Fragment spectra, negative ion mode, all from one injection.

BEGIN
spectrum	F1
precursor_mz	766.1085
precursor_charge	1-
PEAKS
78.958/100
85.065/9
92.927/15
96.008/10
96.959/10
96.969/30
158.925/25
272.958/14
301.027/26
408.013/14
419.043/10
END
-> [M-H]- of C21H36N7O16P3S; probably Coenzyme a, CC(C)(COP(=O)(O)OP(=O)(O)OCC1OC(n2cnc3c(N)ncnc32)C(O)C1OP(=O)(O)O)C(O)C(=O)NCCC(=O)NCCS or a near isomer. Likely class: Purine nucleotides. Confidence 0.86.
Candidates for C21H36N7O16P3S [M-H]-, with the chance of each: Coenzyme a, CC(C)(COP(=O)(O)OP(=O)(O)OCC1OC(n2cnc3c(N)ncnc32)C(O)C1OP(=O)(O)O)C(O)C(=O)NCCC(=O)NCCS (29%); CC(C)(COP(=O)(O)OP(=O)(O)OCC1OC(n2cnc3c(N)ncnc32)C(OP(=O)(O)O)C1O)C(O)C(=O)NCCC(=O)NCCS (9%); other (62%)
Peak formulas, by exact mass: 78.958 = O3P-; 85.065 = C5H9O-; 96.008 = C4H2NO2-; 96.959 = HO4S-; 96.969 = H2O4P-

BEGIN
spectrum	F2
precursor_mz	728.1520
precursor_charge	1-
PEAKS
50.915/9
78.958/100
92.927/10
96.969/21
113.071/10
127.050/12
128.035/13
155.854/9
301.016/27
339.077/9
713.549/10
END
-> Formula: undetermined. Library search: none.

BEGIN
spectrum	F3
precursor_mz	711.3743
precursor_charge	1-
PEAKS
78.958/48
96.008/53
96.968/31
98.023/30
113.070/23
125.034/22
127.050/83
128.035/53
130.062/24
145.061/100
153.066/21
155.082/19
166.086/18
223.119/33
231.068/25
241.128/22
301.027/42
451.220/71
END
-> Formula: undetermined. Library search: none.

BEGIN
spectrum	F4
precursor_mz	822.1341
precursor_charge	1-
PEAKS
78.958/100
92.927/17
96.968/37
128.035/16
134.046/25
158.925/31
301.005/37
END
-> Ion C24H39N7O17P3S-, likely [M-H]- of C24H40N7O17P3S; structure open. Likely class: Fatty Acyls. Confidence 0.88.
Candidates for C24H40N7O17P3S [M-H]-, with the chance of each: Propionyl-CoA, CCC(=O)SCCNC(=O)CCNC(=O)C(O)C(C)(C)COP(=O)(O)OP(=O)(O)OCC1OC(n2cnc3c(N)ncnc32)C(O)C1OP(=O)(O)O (28%); CC(=O)CSCCNC(=O)CCNC(=O)C(O)C(C)(C)COP(=O)(O)OP(=O)(O)OCC1OC(n2cnc3c(N)ncnc32)C(O)C1OP(=O)(O)O (16%); CSC(=O)CCCNC(=O)CCNC(=O)C(O)C(C)(C)COP(=O)(O)OP(=O)(O)OCC1OC(n2cnc3c(N)ncnc32)C(O)C1OP(=O)(O)O (3%); other (53%)
Peak formulas, by exact mass: 78.958 = O3P-; 96.968 = H2O4P-; 128.035 = C5H6NO3-

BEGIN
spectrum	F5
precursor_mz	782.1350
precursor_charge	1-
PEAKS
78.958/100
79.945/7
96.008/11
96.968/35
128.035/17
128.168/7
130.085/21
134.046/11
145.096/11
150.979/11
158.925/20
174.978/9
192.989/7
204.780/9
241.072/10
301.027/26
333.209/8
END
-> Formula: undetermined. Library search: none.

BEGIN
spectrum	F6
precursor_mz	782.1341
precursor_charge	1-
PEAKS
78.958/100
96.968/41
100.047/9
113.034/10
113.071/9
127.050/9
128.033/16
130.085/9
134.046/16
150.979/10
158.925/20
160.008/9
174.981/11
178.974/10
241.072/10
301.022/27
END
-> Formula: undetermined. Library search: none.

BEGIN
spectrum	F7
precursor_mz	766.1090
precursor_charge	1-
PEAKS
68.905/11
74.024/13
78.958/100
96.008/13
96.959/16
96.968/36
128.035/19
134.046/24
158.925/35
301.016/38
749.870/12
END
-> Formula: undetermined. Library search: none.

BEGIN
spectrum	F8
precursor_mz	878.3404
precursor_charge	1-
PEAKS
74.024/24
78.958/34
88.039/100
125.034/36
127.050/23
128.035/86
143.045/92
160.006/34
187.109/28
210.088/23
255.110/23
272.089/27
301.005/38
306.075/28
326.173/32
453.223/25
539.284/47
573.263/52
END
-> Formula: undetermined. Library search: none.

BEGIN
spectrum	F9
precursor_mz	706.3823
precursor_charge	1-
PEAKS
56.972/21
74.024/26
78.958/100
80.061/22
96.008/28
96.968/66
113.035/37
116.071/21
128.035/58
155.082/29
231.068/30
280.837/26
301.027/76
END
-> Formula: undetermined. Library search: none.

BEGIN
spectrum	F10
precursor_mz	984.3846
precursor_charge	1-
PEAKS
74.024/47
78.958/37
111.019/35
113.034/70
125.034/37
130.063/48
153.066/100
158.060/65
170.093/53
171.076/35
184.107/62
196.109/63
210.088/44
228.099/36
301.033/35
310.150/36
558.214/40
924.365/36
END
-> Formula: undetermined. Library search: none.

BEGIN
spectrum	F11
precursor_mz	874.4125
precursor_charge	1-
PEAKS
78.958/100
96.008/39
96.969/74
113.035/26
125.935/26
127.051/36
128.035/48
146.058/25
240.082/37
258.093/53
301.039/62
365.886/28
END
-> Formula: undetermined. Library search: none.

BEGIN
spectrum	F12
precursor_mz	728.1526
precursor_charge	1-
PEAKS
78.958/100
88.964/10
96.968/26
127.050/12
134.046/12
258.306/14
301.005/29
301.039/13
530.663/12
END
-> Best ion formula, uncertain: C23H36N7O14P2S-. Confidence 0.55.
Candidates for C23H37N7O14P2S [M-H]-, with the chance of each: 3'-dephospho-acetyl-coenzyme A, CC(=O)SCCNC(=O)CCNC(=O)C(O)C(C)(C)COP(=O)(O)OP(=O)(O)OCC1OC(n2cnc3c(N)ncnc32)C(O)C1O (23%); other (77%)
Peak formulas, by exact mass: 78.958 = O3P-; 96.968 = H2O4P-; 127.050 = C5H7N2O2-

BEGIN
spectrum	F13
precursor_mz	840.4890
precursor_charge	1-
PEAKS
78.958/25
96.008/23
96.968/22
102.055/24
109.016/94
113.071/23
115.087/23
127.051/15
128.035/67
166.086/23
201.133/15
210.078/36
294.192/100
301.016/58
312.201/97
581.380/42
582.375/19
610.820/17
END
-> Formula: undetermined. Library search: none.

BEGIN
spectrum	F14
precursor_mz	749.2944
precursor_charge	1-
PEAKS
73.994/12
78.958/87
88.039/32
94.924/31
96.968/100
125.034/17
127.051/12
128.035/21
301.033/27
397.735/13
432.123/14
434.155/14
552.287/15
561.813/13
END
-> Formula: undetermined. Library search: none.

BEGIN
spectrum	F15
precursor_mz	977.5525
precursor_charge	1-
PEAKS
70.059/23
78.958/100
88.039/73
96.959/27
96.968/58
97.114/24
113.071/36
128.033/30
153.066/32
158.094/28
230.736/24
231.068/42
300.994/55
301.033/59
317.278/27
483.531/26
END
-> Formula: undetermined. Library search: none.

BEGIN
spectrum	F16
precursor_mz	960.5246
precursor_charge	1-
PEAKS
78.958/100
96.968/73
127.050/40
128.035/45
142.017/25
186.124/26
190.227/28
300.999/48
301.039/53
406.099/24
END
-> Formula: undetermined. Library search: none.

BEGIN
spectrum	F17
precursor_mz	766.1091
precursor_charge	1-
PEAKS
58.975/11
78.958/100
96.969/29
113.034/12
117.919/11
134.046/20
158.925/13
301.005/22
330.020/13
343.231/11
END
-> [M-H]- of C21H36N7O16P3S; probably Coenzyme a, CC(C)(COP(=O)(O)OP(=O)(O)OCC1OC(n2cnc3c(N)ncnc32)C(O)C1OP(=O)(O)O)C(O)C(=O)NCCC(=O)NCCS or a near isomer. Likely class: Purine nucleotides. Confidence 0.85.
Candidates for C21H36N7O16P3S [M-H]-, with the chance of each: Coenzyme a, CC(C)(COP(=O)(O)OP(=O)(O)OCC1OC(n2cnc3c(N)ncnc32)C(O)C1OP(=O)(O)O)C(O)C(=O)NCCC(=O)NCCS (28%); CC(C)(COP(=O)(O)OP(=O)(O)OCC1OC(n2cnc3c(N)ncnc32)C(OP(=O)(O)O)C1O)C(O)C(=O)NCCC(=O)NCCS (9%); other (63%)
Peak formulas, by exact mass: 78.958 = O3P-; 96.969 = H2O4P-; 343.231 = C14H29N7O3-•

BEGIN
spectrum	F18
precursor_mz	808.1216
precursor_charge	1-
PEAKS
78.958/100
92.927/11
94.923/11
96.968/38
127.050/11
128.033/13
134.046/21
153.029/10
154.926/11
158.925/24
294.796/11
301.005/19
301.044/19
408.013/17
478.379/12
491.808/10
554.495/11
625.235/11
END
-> Formula: undetermined. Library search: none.

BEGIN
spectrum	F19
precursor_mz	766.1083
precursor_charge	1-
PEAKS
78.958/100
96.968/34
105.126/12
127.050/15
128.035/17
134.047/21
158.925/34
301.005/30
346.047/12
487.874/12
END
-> Formula: undetermined. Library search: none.

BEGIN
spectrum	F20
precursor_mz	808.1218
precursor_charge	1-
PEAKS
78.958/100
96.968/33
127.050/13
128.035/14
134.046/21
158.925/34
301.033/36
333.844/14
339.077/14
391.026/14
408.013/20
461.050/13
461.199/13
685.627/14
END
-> [M-H]- of C23H38N7O17P3S; probably Acetyl-CoA, CC(=O)SCCNC(=O)CCNC(=O)C(O)C(C)(C)COP(=O)(O)OP(=O)(O)OCC1OC(n2cnc3c(N)ncnc32)C(O)C1OP(=O)(O)O or a near isomer. Likely class: Fatty Acyls. Confidence 0.86.
Candidates for C23H38N7O17P3S [M-H]-, with the chance of each: Acetyl-CoA, CC(=O)SCCNC(=O)CCNC(=O)C(O)C(C)(C)COP(=O)(O)OP(=O)(O)OCC1OC(n2cnc3c(N)ncnc32)C(O)C1OP(=O)(O)O (26%); CC(C)(COP(=O)(O)OP(=O)(O)OCC1OC(n2cnc3c(N)ncnc32)C(O)C1OP(=O)(O)O)C(O)C(=O)NCCC(=O)NCCSCC=O (4%); CC(=O)SCCNC(=O)CCNC(=O)C(O)C(C)(C)COP(=O)(O)OP(=O)(O)OCC1OC(n2cnc3c(N)ncnc32)C(OP(=O)(O)O)C1O (3%); other (67%)
Peak formulas, by exact mass: 78.958 = O3P-; 96.968 = H2O4P-; 127.050 = C5H7N2O2-; 128.035 = C5H6NO3-

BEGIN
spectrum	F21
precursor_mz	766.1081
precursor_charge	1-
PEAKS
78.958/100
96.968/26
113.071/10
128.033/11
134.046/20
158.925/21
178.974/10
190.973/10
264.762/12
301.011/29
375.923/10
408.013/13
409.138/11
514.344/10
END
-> [M-H]- of C21H36N7O16P3S; probably Coenzyme a, CC(C)(COP(=O)(O)OP(=O)(O)OCC1OC(n2cnc3c(N)ncnc32)C(O)C1OP(=O)(O)O)C(O)C(=O)NCCC(=O)NCCS or a near isomer. Likely class: Purine nucleotides. Confidence 0.85.
Candidates for C21H36N7O16P3S [M-H]-, with the chance of each: Coenzyme a, CC(C)(COP(=O)(O)OP(=O)(O)OCC1OC(n2cnc3c(N)ncnc32)C(O)C1OP(=O)(O)O)C(O)C(=O)NCCC(=O)NCCS (28%); CC(C)(COP(=O)(O)OP(=O)(O)OCC1OC(n2cnc3c(N)ncnc32)C(OP(=O)(O)O)C1O)C(O)C(=O)NCCC(=O)NCCS (9%); other (63%)
Peak formulas, by exact mass: 78.958 = O3P-; 96.968 = H2O4P-; 113.071 = C5H9N2O-; 178.974 = C4H4O6P-; 190.973 = C5H4O6P-

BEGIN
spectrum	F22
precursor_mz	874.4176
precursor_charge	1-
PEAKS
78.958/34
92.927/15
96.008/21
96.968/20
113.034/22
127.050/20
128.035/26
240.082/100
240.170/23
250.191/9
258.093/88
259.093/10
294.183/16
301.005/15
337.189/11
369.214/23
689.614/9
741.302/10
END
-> Formula: undetermined. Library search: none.

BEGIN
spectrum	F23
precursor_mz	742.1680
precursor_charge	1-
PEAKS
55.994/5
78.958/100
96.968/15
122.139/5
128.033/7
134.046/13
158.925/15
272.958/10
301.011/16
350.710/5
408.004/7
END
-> Ion C24H38N7O14P2S-, likely [M-H]- of C24H39N7O14P2S; structure open. Likely class: Fatty Acyls. A better scan would help confirm this. Confidence 0.90.
Candidates for C24H39N7O14P2S [M-H]-, with the chance of each: CCC(=O)SCCNC(=O)CCNC(=O)C(O)C(C)(C)COP(=O)(O)OP(=O)(O)OCC1OC(n2cnc3c(N)ncnc32)C(O)C1O (in silico) (17%); other (83%)
Peak formulas, by exact mass: 78.958 = O3P-; 96.968 = H2O4P-

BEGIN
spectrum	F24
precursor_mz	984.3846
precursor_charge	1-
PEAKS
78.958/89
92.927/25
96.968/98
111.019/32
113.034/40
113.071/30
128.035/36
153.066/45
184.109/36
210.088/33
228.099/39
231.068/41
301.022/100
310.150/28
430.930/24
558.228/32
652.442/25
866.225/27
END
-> Formula: undetermined. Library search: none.

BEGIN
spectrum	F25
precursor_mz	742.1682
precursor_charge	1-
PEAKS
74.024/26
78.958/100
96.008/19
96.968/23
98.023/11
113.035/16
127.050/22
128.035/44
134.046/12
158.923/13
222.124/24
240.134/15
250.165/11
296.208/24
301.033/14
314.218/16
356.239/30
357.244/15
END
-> Ion C24H38N7O14P2S-, likely [M-H]- of C24H39N7O14P2S; structure open. Likely class: Fatty Acyls. A better scan would help confirm this. Confidence 0.91.
Candidates for C24H39N7O14P2S [M-H]-, with the chance of each: CCC(=O)SCCNC(=O)CCNC(=O)C(O)C(C)(C)COP(=O)(O)OP(=O)(O)OCC1OC(n2cnc3c(N)ncnc32)C(O)C1O (in silico) (17%); other (83%)
Peak formulas, by exact mass: 74.024 = C2H4NO2-; 78.958 = O3P-; 96.008 = C4H2NO2-; 96.968 = H2O4P-; 98.023 = C4H4NO2-; 113.035 = C4H5N2O2-; 127.050 = C5H7N2O2-; 128.035 = C5H6NO3-

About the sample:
Organism listed for the study: Rattus norvegicus
Acquired on: Thermo Q Exactive HF-X Orbitrap
Preparation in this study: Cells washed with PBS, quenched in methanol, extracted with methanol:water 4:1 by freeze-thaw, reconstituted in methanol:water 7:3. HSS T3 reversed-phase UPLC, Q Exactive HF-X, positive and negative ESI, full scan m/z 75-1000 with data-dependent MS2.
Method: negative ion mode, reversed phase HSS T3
Sample metadata: material: Rat H9C2 cell line; chromatography: Reversed phase; ACQUITY UPLC HSS T3 (100 x 2.1mm,1.8um)
Data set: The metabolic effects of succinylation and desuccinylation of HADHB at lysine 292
